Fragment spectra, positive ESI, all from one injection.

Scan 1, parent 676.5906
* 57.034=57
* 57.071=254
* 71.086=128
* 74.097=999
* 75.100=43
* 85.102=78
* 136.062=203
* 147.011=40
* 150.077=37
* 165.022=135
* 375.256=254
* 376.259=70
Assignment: Low-mass fragments fit 136.062 C5H6N5+, 85.102 C6H13+, 74.097 C4H12N+, 71.086 C5H11+. Possible markers: 136.062 (protonated adenine). Formula: undetermined. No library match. It comes off at 12.2 min.

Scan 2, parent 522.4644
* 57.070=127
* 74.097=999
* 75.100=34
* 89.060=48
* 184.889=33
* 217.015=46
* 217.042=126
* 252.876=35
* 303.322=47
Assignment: Candidate ion formulas, none certain: C29H65NO4P+ (55% of fragment height). Assuming C29H65NO4P+: peaks explained: 74.097 C4H12N+, 57.070 C4H9+. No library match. It comes off at 12.5 min.

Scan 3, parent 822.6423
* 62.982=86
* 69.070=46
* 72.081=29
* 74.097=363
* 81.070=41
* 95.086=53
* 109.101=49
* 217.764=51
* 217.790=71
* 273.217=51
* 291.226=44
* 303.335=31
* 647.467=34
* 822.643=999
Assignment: Low-mass fragments fit 109.101 C8H13+, 95.086 C7H11+, 81.070 C6H9+, 74.097 C4H12N+, 72.081 C4H10N+, 69.070 C5H9+. Formula: undetermined. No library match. It comes off at 12.4 min.

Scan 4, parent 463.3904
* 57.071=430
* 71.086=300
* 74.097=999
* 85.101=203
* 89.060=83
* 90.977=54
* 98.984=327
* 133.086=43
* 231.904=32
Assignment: Tentative composition C26H56O4P+. It comes off at 12.2 min.
Assigned peaks: 57.071 = C4H9+; 71.086 = C5H11+; 85.101 = C6H13+; 98.984 = H4O4P+

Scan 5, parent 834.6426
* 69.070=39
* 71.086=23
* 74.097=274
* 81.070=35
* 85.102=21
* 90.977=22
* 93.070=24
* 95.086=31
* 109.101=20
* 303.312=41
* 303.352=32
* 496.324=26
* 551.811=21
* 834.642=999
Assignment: Low-mass fragments fit 109.101 C8H13+, 95.086 C7H11+, 93.070 C7H9+, 81.070 C6H9+, 74.097 C4H12N+, 71.086 C5H11+, 69.070 C5H9+. Formula: undetermined. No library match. It comes off at 12.5 min.

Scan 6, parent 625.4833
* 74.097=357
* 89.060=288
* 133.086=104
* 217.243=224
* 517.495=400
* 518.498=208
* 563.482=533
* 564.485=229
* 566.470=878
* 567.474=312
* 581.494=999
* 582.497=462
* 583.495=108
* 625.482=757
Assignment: Low-mass fragments fit 133.086 C6H13O3+, 89.060 C4H9O2+, 74.097 C4H12N+. Possible markers: 89.060 (polyethylene glycol unit). Formula: undetermined. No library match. It comes off at 12.3 min.

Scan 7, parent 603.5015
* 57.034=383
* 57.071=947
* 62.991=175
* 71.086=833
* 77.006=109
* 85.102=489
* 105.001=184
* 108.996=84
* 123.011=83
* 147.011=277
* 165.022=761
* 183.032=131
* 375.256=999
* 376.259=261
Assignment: Low-mass fragments fit 85.102 C6H13+, 71.086 C5H11+. Formula: undetermined. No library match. It comes off at 12.3 min.

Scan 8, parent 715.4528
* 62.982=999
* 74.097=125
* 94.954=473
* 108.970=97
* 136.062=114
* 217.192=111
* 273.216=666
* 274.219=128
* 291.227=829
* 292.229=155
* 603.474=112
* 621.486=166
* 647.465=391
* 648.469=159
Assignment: Low-mass fragments fit 136.062 C5H6N5+, 74.097 C4H12N+. Formula: undetermined. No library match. It comes off at 12.2 min.

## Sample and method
Acquired on: Q Exactive HF
Sample: run type: blank
Project: Tuebingen Forest Soil Meta-Metabolome
Repository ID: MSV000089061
